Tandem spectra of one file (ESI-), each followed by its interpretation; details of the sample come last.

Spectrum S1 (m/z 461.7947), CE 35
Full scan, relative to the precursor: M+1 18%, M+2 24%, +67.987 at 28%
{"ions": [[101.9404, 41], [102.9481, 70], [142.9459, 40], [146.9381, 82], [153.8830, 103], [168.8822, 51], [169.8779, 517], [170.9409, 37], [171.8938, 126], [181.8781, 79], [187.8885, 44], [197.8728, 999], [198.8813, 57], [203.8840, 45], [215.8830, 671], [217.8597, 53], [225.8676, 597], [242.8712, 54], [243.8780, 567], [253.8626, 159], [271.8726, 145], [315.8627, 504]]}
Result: Likely inorganic or metal-containing ion. It comes off at 11 s.

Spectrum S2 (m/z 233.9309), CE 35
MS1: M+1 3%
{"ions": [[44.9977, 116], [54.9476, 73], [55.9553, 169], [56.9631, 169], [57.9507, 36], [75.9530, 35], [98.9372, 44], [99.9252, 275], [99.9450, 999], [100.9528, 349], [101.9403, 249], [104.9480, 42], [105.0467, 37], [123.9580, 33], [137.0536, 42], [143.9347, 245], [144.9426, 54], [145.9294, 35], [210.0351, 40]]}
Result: Likely inorganic or metal-containing ion. It comes off at 47 s.

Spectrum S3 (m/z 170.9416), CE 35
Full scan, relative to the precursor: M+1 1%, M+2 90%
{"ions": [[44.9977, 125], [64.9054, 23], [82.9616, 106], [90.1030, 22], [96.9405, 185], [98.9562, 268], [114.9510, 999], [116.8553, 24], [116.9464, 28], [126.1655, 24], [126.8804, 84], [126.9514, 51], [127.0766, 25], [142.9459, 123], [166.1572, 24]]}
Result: Likely inorganic or metal-containing ion. It comes off at 48 s.

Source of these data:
Sample origin: Homo sapiens
Mass spectrometer: Thermo Orbitrap Fusion Lumos Tribrid
Sample metadata: time: day 28 after CAR T infusion; method: reversed-phase negative; treatment: CD19 CAR T cell therapy; material: bone marrow serum; clinical group: leukemia, short-term responder to CD19 CAR T therapy; sample source: Bone marrow serum
Study: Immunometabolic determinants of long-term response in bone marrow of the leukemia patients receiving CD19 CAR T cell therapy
